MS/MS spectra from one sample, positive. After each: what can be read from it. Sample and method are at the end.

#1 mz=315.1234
81.0332: 1
86.0913: 2
95.0521: 1
105.0328: 31 = C7H5O+ benzoyl
141.1389: 1
141.9731: 2
144.9607: 1
149.0607: 100 = C9H9O2+ loss of C9H10O3
149.9063: 1
150.0633: 15
150.8771: 2
154.9998: 1
155.1122: 2
160.9791: 1
160.9932: 2
179.0036: 2
209.1100: 1
210.1301: 1
221.0358: 1
235.2198: 1
237.1520: 2
248.9509: 2
253.1060: 1
259.9408: 2
274.9175: 2
287.0651: 1
303.1886: 1
313.0895: 1
Result: [M+H]+ of C18H18O5, probably Diethylene glycol dibenzoate, O=C(OCCOCCOC(=O)c1ccccc1)c1ccccc1. A better scan would help confirm this. Eluted at 72 s.
Chance of each structure for C18H18O5 [M+H]+: Diethylene glycol dibenzoate, O=C(OCCOCCOC(=O)c1ccccc1)c1ccccc1: 0.87; not listed: 0.13

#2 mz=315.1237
105.0333: 20 = C7H5O+ benzoyl
128.9859: 1
141.0709: 1
145.0745: 1
149.0603: 100 = C9H9O2+ loss of C9H10O3
150.0625: 10
157.1096: 1
196.0944: 2
197.0144: 1
226.1112: 1
Result: [M+H]+ of C18H18O5, probably Diethylene glycol dibenzoate, O=C(OCCOCCOC(=O)c1ccccc1)c1ccccc1. Eluted at 72 s.
Chance of each structure for C18H18O5 [M+H]+: Diethylene glycol dibenzoate, O=C(OCCOCCOC(=O)c1ccccc1)c1ccccc1: 0.84; not listed: 0.16

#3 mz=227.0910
84.9575: 10
93.0691: 4 = C7H9+ loss of C4H6O5
94.9393: 5
95.0593: 8
95.0816: 5
105.0335: 44 = C7H5O+ loss of C4H10O4
106.0332: 5
109.0604: 6
114.9574: 7
123.0445: 6 = C7H7O2+ loss of C4H8O3
134.0392: 14
137.0614: 5
141.9563: 7
146.0369: 8
149.0599: 100 = C9H9O2+ loss of C2H6O3
150.0628: 9
151.0858: 6
151.1500: 3
154.0032: 4
154.9634: 8
161.9720: 4
164.1150: 10
167.0702: 6 = C9H11O3+ loss of C2H4O2
168.0721: 5
169.0915: 5
169.1244: 2
170.0698: 10
175.1374: 6
177.0638: 6
181.1039: 6
187.0019: 3
200.0191: 3
211.0956: 18
Result: Ion formula C11H15O5+; adduct and structure open. A better scan would help confirm this. Eluted at 73 s.
Chance of each structure for C11H14O5 [M+H]+: Genipin, COC(=O)C1=COC(O)C2C(CO)=CCC12: 0.21; COC(=O)C1=COC(O)C2C1CC1OC12C: 0.08; epoxyserinone B, COC1=CC(=O)C2(C)OC23CC(C)OC13O: 0.04; not listed: 0.67

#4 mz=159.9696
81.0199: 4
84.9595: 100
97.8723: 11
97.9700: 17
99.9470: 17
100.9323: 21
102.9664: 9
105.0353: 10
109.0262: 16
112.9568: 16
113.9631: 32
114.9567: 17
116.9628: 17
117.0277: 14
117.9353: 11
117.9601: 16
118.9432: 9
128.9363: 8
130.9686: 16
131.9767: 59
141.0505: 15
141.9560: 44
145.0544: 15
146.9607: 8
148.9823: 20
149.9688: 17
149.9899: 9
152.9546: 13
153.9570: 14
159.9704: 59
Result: Reads as inorganic or metal-containing ion. Eluted at 73 s.

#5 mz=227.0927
83.0513: 10
83.8654: 10
84.9573: 8
90.9008: 6
105.0334: 63 = C7H5O+ loss of C4H10O4
105.9678: 10
114.9683: 8
120.0819: 5
123.0815: 10 = C8H11O+ loss of C3H4O4
124.0426: 9
124.0804: 11
125.9853: 7
131.9754: 6
134.8888: 6
137.0742: 10
149.0598: 100 = C9H9O2+ loss of C2H6O3
149.1185: 7
150.0587: 13
153.0830: 7
155.9695: 8
159.9689: 10
165.0557: 8 = C9H9O3+ loss of C2H6O2
167.0311: 11
167.0699: 14 = C9H11O3+ loss of C2H4O2
173.1298: 4
177.0570: 7
181.9463: 7
192.0524: 7
198.0083: 10
209.1848: 6
211.0966: 12
Result: C11H15O5+; most likely C11H14O5 as [M+H]+. No structure assigned. Eluted at 73 s.
Chance of each structure for C11H14O5 [M+H]+: Genipin, COC(=O)C1=COC(O)C2C(CO)=CCC12: 0.26; COC(=O)C1=COC(O)C2C1CC1OC12C: 0.10; not listed: 0.64

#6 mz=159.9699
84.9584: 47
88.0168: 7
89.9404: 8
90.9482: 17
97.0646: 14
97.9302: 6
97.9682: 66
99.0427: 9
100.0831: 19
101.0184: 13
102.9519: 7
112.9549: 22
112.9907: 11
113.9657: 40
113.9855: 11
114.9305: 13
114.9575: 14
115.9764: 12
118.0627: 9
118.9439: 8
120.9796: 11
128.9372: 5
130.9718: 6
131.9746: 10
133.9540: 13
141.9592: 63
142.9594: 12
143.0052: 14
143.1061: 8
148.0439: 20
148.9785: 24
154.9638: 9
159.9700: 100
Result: Reads as inorganic or metal-containing ion. Eluted at 74 s.

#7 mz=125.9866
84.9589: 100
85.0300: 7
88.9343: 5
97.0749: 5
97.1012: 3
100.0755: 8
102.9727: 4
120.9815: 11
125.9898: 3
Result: Probably not a sample metabolite as such: calcium adduct ion, CaC3H4NO2+. Eluted at 77 s.

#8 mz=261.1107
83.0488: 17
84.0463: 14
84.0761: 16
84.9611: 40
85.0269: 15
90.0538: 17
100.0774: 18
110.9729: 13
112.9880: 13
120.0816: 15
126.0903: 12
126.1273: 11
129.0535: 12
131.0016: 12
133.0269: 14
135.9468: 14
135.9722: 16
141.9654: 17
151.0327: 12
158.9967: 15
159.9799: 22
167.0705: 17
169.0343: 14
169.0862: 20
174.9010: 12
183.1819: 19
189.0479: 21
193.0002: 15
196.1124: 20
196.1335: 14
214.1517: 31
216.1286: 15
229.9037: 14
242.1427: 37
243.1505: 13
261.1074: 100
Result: Fragments with one fitting formula: 126.1273 C8H16N+, 120.0816 C8H10N+. Commonly read as 120.0816 (phenylalanine immonium), though other structures fit. Eluted at 77 s.

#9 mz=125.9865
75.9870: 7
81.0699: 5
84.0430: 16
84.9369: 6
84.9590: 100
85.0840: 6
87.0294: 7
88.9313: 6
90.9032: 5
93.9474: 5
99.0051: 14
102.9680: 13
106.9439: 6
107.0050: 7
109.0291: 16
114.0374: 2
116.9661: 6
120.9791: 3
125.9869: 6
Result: Reads as inorganic or metal-containing ion. Eluted at 79 s.

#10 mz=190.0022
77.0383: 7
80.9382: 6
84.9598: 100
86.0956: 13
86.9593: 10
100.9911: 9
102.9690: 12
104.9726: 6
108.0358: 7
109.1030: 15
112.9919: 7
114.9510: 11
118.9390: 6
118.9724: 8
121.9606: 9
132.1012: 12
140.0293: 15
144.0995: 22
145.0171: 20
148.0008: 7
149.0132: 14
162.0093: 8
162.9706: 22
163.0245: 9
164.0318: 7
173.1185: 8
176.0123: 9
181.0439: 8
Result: Reads as inorganic or metal-containing ion. A better scan would help confirm this. Eluted at 80 s.

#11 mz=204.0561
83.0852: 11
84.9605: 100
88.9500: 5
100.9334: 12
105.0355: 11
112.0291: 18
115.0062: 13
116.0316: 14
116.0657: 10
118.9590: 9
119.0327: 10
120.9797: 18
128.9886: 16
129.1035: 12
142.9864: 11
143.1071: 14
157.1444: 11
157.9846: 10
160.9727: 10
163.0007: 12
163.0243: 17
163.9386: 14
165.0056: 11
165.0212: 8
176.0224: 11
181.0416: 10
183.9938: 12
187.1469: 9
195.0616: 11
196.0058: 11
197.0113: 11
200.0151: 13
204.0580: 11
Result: Unassigned. Eluted at 80 s.

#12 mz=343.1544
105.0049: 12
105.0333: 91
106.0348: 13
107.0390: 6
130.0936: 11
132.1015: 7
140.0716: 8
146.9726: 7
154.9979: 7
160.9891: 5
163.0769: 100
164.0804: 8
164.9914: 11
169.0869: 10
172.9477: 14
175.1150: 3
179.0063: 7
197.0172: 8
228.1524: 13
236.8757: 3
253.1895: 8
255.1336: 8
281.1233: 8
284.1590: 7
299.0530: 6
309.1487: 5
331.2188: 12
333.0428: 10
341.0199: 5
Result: Ion formula C20H23O5+; adduct and structure open. Eluted at 81 s.

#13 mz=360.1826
105.0327: 27 = C7H5O+
121.0293: 7 = C7H5O2+
138.9693: 4
142.9354: 7
159.9901: 6
163.0762: 100 = C10H11O2+ loss of C10H15NO3
164.0788: 15
171.9856: 8
183.9522: 7
192.9501: 7
196.0457: 6
198.9263: 10
204.9481: 6
250.8381: 4
263.0795: 7
282.0614: 7
292.9657: 6
294.0424: 3
331.8900: 6
Result: Ion formula C20H26NO5+; adduct and structure open. A better scan would help confirm this. Eluted at 82 s.

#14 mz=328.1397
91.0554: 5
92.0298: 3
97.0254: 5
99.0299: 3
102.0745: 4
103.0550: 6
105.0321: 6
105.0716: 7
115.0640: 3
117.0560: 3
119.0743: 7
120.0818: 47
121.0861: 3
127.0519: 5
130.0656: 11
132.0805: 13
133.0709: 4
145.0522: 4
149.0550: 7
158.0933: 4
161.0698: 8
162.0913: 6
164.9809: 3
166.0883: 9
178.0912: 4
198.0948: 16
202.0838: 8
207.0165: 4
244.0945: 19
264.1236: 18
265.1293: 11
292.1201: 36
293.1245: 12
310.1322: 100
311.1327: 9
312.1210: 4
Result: C15H22NO7+; most likely C15H21NO7 as [M+H]+. No structure assigned. Eluted at 83 s.

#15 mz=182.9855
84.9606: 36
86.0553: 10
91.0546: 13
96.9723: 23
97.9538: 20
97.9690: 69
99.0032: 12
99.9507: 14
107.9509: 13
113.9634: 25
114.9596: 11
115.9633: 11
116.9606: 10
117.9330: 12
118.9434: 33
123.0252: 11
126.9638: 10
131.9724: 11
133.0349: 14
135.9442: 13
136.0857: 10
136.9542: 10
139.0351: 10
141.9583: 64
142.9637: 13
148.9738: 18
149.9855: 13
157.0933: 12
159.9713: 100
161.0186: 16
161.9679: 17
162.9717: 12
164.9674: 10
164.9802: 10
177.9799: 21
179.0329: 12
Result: Reads as inorganic or metal-containing ion. Eluted at 83 s.

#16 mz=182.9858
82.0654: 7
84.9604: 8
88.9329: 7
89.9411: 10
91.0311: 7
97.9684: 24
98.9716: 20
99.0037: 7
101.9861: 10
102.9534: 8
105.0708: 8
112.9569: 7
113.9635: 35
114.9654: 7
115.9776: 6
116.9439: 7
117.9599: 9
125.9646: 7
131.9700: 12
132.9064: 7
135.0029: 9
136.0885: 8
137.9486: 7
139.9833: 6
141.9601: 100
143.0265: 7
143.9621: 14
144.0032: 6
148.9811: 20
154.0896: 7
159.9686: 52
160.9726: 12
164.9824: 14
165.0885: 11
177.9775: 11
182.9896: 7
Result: Reads as inorganic or metal-containing ion. Eluted at 84 s.

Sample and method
Organism or sample type: Homo sapiens
Instrument: maXis
Extract: 90% ethanol
Clinical group: rotavirus vaccine responder
Treatment: antibiotic use: <1 week
Material: stool
Cesarean delivery: No
Data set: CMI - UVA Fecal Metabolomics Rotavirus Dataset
Keywords: CMI, GNPS, Fecal, Metabolomics
Repository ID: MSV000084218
